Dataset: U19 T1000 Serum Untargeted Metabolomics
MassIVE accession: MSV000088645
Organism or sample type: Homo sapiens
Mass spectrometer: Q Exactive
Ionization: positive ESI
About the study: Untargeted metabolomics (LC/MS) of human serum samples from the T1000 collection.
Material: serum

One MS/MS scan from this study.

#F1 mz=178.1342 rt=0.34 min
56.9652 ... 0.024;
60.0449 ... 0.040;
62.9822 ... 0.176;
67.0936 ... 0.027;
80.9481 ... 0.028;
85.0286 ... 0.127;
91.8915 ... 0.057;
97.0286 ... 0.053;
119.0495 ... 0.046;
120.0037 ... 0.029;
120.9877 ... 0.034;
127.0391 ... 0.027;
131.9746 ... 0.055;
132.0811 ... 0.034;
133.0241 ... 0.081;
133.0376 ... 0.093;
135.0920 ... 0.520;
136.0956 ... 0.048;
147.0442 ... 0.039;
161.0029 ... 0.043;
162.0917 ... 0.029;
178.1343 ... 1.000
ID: Best ion formula, uncertain: C10H16N3+.
